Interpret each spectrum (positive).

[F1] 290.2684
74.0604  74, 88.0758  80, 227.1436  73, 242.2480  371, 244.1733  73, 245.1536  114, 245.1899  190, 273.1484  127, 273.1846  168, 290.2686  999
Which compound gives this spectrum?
Ion formula probably C16H36NO3+. Retention 3.5 min.

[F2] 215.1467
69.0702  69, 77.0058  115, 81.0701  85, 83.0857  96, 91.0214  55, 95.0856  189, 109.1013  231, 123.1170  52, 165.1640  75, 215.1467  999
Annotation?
Ion formula probably C12H23OS+. Retention 3.4 min.
Annotated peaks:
- 69.0702 C5H9+ (loss of C7H14OS)
- 77.0058 C2H5OS+ (loss of C10H18)
- 81.0701 C6H9+ (loss of C6H14OS)
- 83.0857 C6H11+ (loss of C6H12OS)
- 91.0214 C3H7OS+ (loss of C9H16)
- 95.0856 C7H11+ (loss of C5H12OS)
- 109.1013 C8H13+ (loss of C4H10OS)
- 123.1170 C9H15+ (loss of C3H8OS)
- 165.1640 C12H21+ (loss of H2OS)
- 215.1467 C12H23OS+ (precursor)

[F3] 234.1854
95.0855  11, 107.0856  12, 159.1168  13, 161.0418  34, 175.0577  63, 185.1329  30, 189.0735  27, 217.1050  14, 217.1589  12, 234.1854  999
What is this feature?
Ion formula probably C15H24NO+. Retention 3.3 min.
Annotated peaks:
- 95.0855 C7H11+ (loss of C8H13NO)
- 107.0856 C8H11+ (loss of C7H13NO)
- 159.1168 C12H15+ (loss of C3H9NO)
- 185.1329 C14H17+ (loss of CH7NO)
- 217.1589 C15H21O+ (loss of NH3)
- 234.1854 C15H24NO+ (precursor)

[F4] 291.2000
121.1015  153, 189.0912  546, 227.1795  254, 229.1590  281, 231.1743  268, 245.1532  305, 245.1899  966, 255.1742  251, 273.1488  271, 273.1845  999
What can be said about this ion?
Formula: undetermined. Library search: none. Retention 3.6 min.

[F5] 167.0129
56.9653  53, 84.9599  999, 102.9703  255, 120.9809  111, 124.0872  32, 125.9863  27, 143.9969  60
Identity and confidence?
Likely calcium adduct ion: CaC5H7N2O2+. Retention 3.7 min.

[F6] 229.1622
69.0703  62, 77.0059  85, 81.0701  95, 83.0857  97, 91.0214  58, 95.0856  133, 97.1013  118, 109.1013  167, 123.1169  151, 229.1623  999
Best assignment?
C13H25OS+; most likely C13H24OS as [M+H]+. No structure assigned. Retention 3.6 min.
Annotated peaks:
- 69.0703 C5H9+ (loss of C8H16OS)
- 77.0059 C2H5OS+ (loss of C11H20)
- 81.0701 C6H9+ (loss of C7H16OS)
- 83.0857 C6H11+ (loss of C7H14OS)
- 91.0214 C3H7OS+ (loss of C10H18)
- 95.0856 C7H11+ (loss of C6H14OS)
- 97.1013 C7H13+ (loss of C6H12OS)
- 109.1013 C8H13+ (loss of C5H12OS)
- 123.1169 C9H15+ (loss of C4H10OS)
- 229.1623 C13H25OS+ (precursor)

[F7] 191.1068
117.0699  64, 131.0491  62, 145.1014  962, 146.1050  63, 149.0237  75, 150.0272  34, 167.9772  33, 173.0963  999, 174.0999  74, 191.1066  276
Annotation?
[M+H]+ of C12H14O2, probably Butylphthalide, CCCCC1OC(=O)c2ccccc21. Likely class: Benzofurans. Retention 3.5 min.
Annotated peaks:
- 117.0699 C9H9+ (loss of C3H6O2)
- 131.0491 C9H7O+ (loss of C3H8O)
- 145.1014 C11H13+ (loss of CH2O2)
- 173.0963 C12H13O+ (loss of H2O)
- 191.1066 C12H15O2+ (precursor)
Candidates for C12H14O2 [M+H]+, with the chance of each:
- Butylphthalide, CCCCC1OC(=O)c2ccccc21 (0.73)
- not listed (0.27)

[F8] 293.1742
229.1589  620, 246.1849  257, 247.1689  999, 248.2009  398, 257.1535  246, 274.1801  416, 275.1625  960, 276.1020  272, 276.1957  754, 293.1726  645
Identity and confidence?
Precursor loses H2O to 275.1625, 2 H2O to 257.1535, CH2O2 to 247.1689, CH2O2 + H2O to 229.1589. Formula: undetermined. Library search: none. Retention 3.4 min.

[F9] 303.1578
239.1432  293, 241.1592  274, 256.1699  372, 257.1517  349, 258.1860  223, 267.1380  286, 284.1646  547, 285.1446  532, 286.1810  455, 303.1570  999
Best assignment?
Ion formula probably C16H24NaO4+. This scan alone may not settle the call. Retention 3.5 min.

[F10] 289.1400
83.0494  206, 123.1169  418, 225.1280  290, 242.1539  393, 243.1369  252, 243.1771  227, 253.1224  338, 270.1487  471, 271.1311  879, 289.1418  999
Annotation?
Composition C15H22NaO4+; not identified further. Another ion of the same compound would help confirm this. Retention 3.4 min.

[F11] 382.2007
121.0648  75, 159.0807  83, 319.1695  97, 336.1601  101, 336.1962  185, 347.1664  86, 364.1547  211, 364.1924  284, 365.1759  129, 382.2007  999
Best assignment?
Ion formula probably C23H28NO4+. Retention 3.3 min.
Annotated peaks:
- 121.0648 C8H9O+
- 159.0807 C11H11O+
- 319.1695 C22H23O2+ (loss of CH5NO2)
- 336.1601 C21H22NO3+ (loss of C2H6O)
- 336.1962 C22H26NO2+ (loss of CH2O2)
- 347.1664 C23H23O3+ (loss of H2O + NH3)
- 364.1924 C23H26NO3+ (loss of H2O)
- 365.1759 C23H25O4+ (loss of NH3)
- 382.2007 C23H28NO4+ (precursor)

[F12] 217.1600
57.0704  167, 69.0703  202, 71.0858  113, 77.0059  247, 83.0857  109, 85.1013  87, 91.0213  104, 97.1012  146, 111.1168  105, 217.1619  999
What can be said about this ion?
C12H25OS+; most likely C12H24OS as [M+H]+. No structure assigned. Retention 3.5 min.
Annotated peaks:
- 57.0704 C4H9+ (loss of C8H16OS)
- 69.0703 C5H9+ (loss of C7H16OS)
- 71.0858 C5H11+ (loss of C7H14OS)
- 77.0059 C2H5OS+ (loss of C10H20)
- 83.0857 C6H11+ (loss of C6H14OS)
- 85.1013 C6H13+ (loss of C6H12OS)
- 91.0213 C3H7OS+ (loss of C9H18)
- 97.1012 C7H13+ (loss of C5H12OS)
- 111.1168 C8H15+ (loss of C4H10OS)
- 217.1619 C12H25OS+ (precursor)

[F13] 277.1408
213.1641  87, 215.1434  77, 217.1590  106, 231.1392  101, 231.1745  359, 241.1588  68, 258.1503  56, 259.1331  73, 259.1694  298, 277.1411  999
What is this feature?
Ion formula probably C14H22NaO4+. This scan alone may not settle the call. Retention 3.4 min.

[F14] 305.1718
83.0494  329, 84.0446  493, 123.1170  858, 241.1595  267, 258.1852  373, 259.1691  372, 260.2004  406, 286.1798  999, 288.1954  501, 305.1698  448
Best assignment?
Ion formula probably C16H26NaO4+. This scan alone may not settle the call. Retention 3.4 min.

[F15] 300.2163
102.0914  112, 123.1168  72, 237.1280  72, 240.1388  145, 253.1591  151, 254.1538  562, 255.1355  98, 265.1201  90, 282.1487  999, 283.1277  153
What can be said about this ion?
Composition C16H30NO4+; not identified further. This scan alone may not settle the call. Retention 3.4 min.

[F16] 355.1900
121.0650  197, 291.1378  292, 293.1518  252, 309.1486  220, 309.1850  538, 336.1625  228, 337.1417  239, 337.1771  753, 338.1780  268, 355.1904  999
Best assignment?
Composition C22H27O4+; not identified further. Retention 3.4 min.
Annotated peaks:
- 121.0650 C8H9O+
- 291.1378 C20H19O2+ (loss of C2H8O2)
- 309.1486 C20H21O3+ (loss of C2H6O)
- 309.1850 C21H25O2+ (loss of CH2O2)
- 355.1904 C22H27O4+ (precursor)
Candidates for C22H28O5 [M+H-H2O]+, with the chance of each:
- meprednisone, CC1CC2C3CCC4=CC(=O)C=CC4(C)C3C(=O)CC2(C)C1(O)C(=O)CO (0.17)
- Isoprednidene, C=C1CC2C3C=CC4=CC(=O)CCC4(C)C3C(O)CC2(C)C1(O)C(=O)CO (0.09)
- not listed (0.74)

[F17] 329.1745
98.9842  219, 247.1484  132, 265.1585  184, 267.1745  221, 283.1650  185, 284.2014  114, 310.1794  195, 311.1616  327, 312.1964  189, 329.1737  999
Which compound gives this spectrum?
Composition C20H25O4+; not identified further. Retention 3.7 min.

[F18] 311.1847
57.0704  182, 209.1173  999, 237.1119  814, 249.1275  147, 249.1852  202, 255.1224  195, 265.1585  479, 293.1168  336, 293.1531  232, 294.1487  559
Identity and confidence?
Ion formula probably C17H27O5+. Retention 3.7 min.

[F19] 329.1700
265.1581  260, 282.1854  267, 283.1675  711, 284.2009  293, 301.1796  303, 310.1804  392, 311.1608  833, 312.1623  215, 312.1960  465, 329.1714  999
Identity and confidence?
Precursor loses H2O to 311.1608. Formula: undetermined. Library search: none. Retention 3.5 min.

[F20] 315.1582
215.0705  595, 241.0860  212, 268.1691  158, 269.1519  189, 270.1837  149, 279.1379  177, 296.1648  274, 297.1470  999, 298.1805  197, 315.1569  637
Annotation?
Precursor loses H2O to 297.1470, 2 H2O to 279.1379, CH2O2 to 269.1519. Candidate ion formulas, none certain: C19H23O4+ 0.90. Top candidate: [M+H]+ of C19H22O4. Assuming C19H23O4+: main product ions: 297.1470 C19H21O3+, 279.1379 C19H19O2+, 241.0860 C15H13O3+, 215.0705 C13H11O3+. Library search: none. Retention 3.6 min.

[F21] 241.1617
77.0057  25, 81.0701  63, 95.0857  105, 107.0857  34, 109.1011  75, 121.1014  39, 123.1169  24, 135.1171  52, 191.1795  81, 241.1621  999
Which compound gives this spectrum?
C14H25OS+; most likely C14H24OS as [M+H]+. No structure assigned. Retention 3.5 min.
Annotated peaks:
- 77.0057 C2H5OS+ (loss of C12H20)
- 81.0701 C6H9+ (loss of C8H16OS)
- 95.0857 C7H11+ (loss of C7H14OS)
- 107.0857 C8H11+ (loss of C6H14OS)
- 109.1011 C8H13+ (loss of C6H12OS)
- 121.1014 C9H13+ (loss of C5H12OS)
- 123.1169 C9H15+ (loss of C5H10OS)
- 135.1171 C10H15+ (loss of C4H10OS)
- 191.1795 C14H23+ (loss of H2OS)
- 241.1621 C14H25OS+ (precursor)

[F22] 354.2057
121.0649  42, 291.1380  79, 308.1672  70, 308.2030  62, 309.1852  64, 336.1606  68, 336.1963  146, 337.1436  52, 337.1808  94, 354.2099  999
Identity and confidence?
Precursor loses NH3 to 337.1808, H2O to 336.1963, CH3NO to 309.1852. Candidate ion formulas, none certain: C22H28NO3+ 0.90. Top candidate: [M+H]+ of C22H27NO3. Assuming C22H28NO3+: fragment formulas: 337.1808 C22H25O3+, 336.1963 C22H26NO2+, 309.1852 C21H25O2+, 308.2030 C21H26NO+, 291.1380 C20H19O2+, 121.0649 C8H9O+. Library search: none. Retention 3.5 min.

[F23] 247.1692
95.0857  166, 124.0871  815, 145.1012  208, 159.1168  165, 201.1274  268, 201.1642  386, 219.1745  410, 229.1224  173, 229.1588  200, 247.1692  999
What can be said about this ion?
Composition C16H23O2+; not identified further. Retention 3.5 min.
Annotated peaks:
- 95.0857 C7H11+ (loss of C9H12O2)
- 145.1012 C11H13+ (loss of C5H10O2)
- 159.1168 C12H15+ (loss of C4H8O2)
- 201.1274 C14H17O+ (loss of C2H6O)
- 201.1642 C15H21+ (loss of CH2O2)
- 219.1745 C15H23O+ (loss of CO)
- 229.1588 C16H21O+ (loss of H2O)
- 247.1692 C16H23O2+ (precursor)

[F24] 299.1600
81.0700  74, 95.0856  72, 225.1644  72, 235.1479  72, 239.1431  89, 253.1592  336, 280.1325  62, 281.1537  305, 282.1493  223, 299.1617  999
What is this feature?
Low-mass fragments fit 95.0856 C7H11+, 81.0700 C6H9+. Formula: undetermined. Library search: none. Retention 3.7 min.

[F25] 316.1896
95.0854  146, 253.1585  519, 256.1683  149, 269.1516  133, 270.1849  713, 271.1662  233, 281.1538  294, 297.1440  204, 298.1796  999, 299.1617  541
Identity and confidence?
Precursor loses H2O to 298.1796, H2O + NH3 to 281.1538, CH2O2 to 270.1849, C2H4O2 to 256.1683. Low-mass fragments fit 95.0854 C7H11+. Formula: undetermined. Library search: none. Retention 3.7 min.

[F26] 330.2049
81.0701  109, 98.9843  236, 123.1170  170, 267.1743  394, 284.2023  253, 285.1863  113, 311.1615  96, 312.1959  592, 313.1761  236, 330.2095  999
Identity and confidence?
Precursor loses H2O to 312.1959. Candidate ion formulas, none certain: C20H28NO3+ 0.83. Top candidate: [M+H]+ of C20H27NO3. Assuming C20H28NO3+: peaks explained: 312.1959 C20H26NO2+, 285.1863 C19H25O2+, 284.2023 C19H26NO+, 267.1743 C19H23O+, 123.1170 C9H15+, 81.0701 C6H9+. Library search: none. Retention 3.7 min.

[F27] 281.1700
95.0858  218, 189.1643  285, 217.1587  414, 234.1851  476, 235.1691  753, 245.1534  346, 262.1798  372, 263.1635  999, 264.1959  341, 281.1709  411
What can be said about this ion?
Low-mass fragments fit 95.0858 C7H11+. Formula: undetermined. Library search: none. Retention 3.4 min.

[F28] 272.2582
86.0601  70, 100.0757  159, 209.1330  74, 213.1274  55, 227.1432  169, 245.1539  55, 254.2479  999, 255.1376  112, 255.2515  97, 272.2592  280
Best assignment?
Composition C16H34NO2+; not identified further. This scan alone may not settle the call. Retention 3.6 min.
Annotated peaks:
- 86.0601 C4H8NO+ (loss of C12H26O)
- 100.0757 C5H10NO+ (loss of C11H24O)
- 254.2479 C16H32NO+ (loss of H2O)
- 272.2592 C16H34NO2+ (precursor)

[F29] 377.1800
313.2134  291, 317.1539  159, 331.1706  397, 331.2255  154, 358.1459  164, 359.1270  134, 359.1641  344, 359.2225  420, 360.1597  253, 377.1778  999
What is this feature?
Formula: undetermined. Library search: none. Retention 3.5 min.

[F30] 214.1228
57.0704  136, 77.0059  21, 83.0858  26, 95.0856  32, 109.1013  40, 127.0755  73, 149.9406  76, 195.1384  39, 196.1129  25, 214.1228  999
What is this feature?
C14H16NO+; most likely C14H15NO as [M+H]+. No structure assigned. Retention 3.5 min.

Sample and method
Source given for the study: environmental samples
Acquired on: Q Exactive
Preparation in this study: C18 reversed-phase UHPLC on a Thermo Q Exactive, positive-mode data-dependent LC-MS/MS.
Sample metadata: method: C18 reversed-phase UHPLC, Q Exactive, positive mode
Title: EMP 500 Metabolomics
Accession: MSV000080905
